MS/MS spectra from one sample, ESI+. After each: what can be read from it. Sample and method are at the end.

{"spectrumId": "F1", "selectedIonMz": 492.1872, "peakList": [[107.049,48,"C7H7O+"],[133.065,100,"C9H9O+"],[134.068,10],[141.018,7,"C6H5O4+"],[145.065,15,"C10H9O+"],[149.059,12,"C9H9O2+"],[159.081,8,"C11H11O+"],[235.113,8,"C17H15O+"],[253.121,12,"C17H17O2+"],[263.107,53,"C18H15O2+"],[264.111,9],[281.117,94,"C18H17O3+"],[282.120,18],[293.147,11],[299.128,68,"C18H19O4+"],[300.132,15],[321.108,5],[335.080,5]]}
Result: Tentatively Enterolactone 3''-glucuronide, O=C1OCC(Cc2cccc(OC3OC(C(=O)O)C(O)C(O)C3O)c2)C1Cc1cccc(O)c1 or a related isomer (C24H26O10, [M+NH4]+). Likely class: Lignan glycosides. It comes off at 3.8 min.
Possible structures for C24H26O10 [M+NH4]+ (probability): Enterolactone 3''-glucuronide, O=C1OCC(Cc2cccc(OC3OC(C(=O)O)C(O)C(O)C3O)c2)C1Cc1cccc(O)c1 0.26 | Enterolactone 3'-glucuronide, O=C1OCC(Cc2cccc(O)c2)C1Cc1cccc(OC2OC(C(=O)O)C(O)C(O)C2O)c1 0.24 | not listed 0.50

{"spectrumId": "F2", "selectedIonMz": 365.1932, "peakList": [[84.082,72,"C5H10N+"],[95.086,17,"C7H11+"],[117.071,16,"C9H9+"],[123.080,91,"C8H11O+"],[124.083,10],[130.086,48,"C6H12NO2+"],[131.086,5,"C10H11+"],[147.113,25,"C6H15N2O2+"],[159.117,100,"C12H15+"],[160.120,13],[171.083,50,"C9H15OS+"],[180.102,8,"C10H14NO2+"],[206.154,7,"C13H20NO+"],[219.087,42,"C10H19OS2+"],[220.090,6],[254.157,27,"C14H24NOS+"],[317.190,22,"C15H29N2O3S+"],[365.194,15,"precursor"]]}
Result: Ion C16H33N2O3S2+, likely [M+H]+ of C16H32N2O3S2; structure open. It comes off at 3.8 min.
Possible structures for C16H32N2O3S2 [M+H]+ (probability): CSCCC(CCCCC(=O)NCCCCC(N)C(=O)O)SC (in silico) 0.18 | not listed 0.82

{"spectrumId": "F3", "selectedIonMz": 311.0811, "peakList": [[85.029,7,"C4H5O2+"],[92.050,24,"C6H6N+"],[93.070,3],[108.045,40,"C6H6NO+"],[110.060,4],[125.059,3],[127.050,4],[141.053,4],[154.061,11,"C6H8N3O2+"],[155.069,10],[156.012,41,"C6H6NO2S+"],[156.077,100,"C6H10N3O2+"],[157.080,6],[173.058,9],[218.023,7,"C6H8N3O4S+"],[230.080,6],[245.103,14,"C12H13N4O2+"],[311.081,17,"precursor"]]}
Result: [M+H]+ of C12H14N4O4S, probably Sulfadimethoxine, COc1cc(NS(=O)(=O)c2ccc(N)cc2)nc(OC)n1. It comes off at 3.8 min.
Possible structures for C12H14N4O4S [M+H]+ (probability): Sulfadimethoxine, COc1cc(NS(=O)(=O)c2ccc(N)cc2)nc(OC)n1 0.79 | sulphamoprine, COc1cc(OC)nc(NS(=O)(=O)c2ccc(N)cc2)n1 0.09 | Sulfadoxine, COc1ncnc(NS(=O)(=O)c2ccc(N)cc2)c1OC 0.05 | not listed 0.07

{"spectrumId": "F4", "selectedIonMz": 330.2279, "peakList": [[67.056,7],[81.071,2],[83.087,2],[85.029,5,"C4H5O2+"],[107.086,1],[109.101,100,"C8H13+"],[110.105,8],[127.112,30,"C8H15O+"],[128.115,2],[144.102,12,"C7H14NO2+"],[145.050,2],[145.103,2],[149.060,6,"C9H9O2+"],[171.117,1],[191.107,2],[253.145,1],[271.154,5,"C14H23O5+"],[330.228,45,"precursor"]]}
Result: Ion C17H32NO5+, likely [M+H]+ of C17H31NO5; structure open. It comes off at 3.8 min.

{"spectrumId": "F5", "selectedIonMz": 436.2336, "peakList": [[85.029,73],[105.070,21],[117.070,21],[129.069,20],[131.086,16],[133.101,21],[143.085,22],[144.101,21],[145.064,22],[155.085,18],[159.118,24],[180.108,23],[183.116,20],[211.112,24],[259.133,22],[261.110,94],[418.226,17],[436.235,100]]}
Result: Fragments with one fitting formula: 155.085 C12H11+, 143.085 C11H11+, 133.101 C10H13+, 131.086 C10H11+, 129.069 C10H9+, 117.070 C9H9+, 105.070 C8H9+, 85.029 C4H5O2+. It comes off at 3.9 min.

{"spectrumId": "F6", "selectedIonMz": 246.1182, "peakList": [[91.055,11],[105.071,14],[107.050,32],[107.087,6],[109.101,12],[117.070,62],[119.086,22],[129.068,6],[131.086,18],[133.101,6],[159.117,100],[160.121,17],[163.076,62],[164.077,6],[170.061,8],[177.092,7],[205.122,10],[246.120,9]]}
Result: No annotation. It comes off at 4.0 min.

{"spectrumId": "F7", "selectedIonMz": 254.1387, "peakList": [[91.055,4],[105.070,2],[107.049,13,"C7H7O+"],[117.070,33,"C9H9+"],[118.076,5],[119.085,7,"C9H11+"],[130.078,3],[145.101,100,"C11H13+"],[146.105,10],[155.086,9,"C12H11+"],[163.076,70,"C10H11O2+"],[164.079,6],[173.097,18,"C12H13O+"],[191.107,72,"C12H15O2+"],[192.110,8],[193.054,2],[219.102,17,"C13H15O3+"],[220.105,2]]}
Result: [M+NH4]+ of C13H16O4, probably Ibuprofen carboxy acid, CC(Cc1ccc(C(C)C(=O)O)cc1)C(=O)O. Likely class: Phenylpropanoic acids. It comes off at 4.1 min.
Possible structures for C13H16O4 [M+NH4]+ (probability): Ibuprofen carboxy acid, CC(Cc1ccc(C(C)C(=O)O)cc1)C(=O)O 0.84 | 2-[3-(1-carboxyethyl)-5-methylphenyl]propanoic acid, Cc1cc(C(C)C(=O)O)cc(C(C)C(=O)O)c1 0.04 | not listed 0.12

{"spectrumId": "F8", "selectedIonMz": 297.1447, "peakList": [[61.042,100],[85.029,50,"C4H5O2+"],[109.101,10,"C8H13+"],[117.071,6],[119.086,3],[137.095,11,"C9H13O+"],[144.102,4,"C7H14NO2+"],[145.101,26,"C11H13+"],[146.107,4],[155.106,3],[162.112,4,"C7H16NO3+"],[163.075,19,"C10H11O2+"],[173.095,8],[191.106,34,"C12H15O2+"],[192.110,5],[219.101,7,"C13H15O3+"],[239.127,8,"C13H19O4+"],[241.145,8,"C13H21O4+"]]}
Result: Tentative composition C14H21N2O5+. The call may need more than this one scan. It comes off at 4.1 min.

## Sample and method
Sample origin: Homo sapiens
Acquired on: impact
Material: Urine
Method: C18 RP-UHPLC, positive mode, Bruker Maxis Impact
Clinical group: non-type 1 diabetes
Dataset: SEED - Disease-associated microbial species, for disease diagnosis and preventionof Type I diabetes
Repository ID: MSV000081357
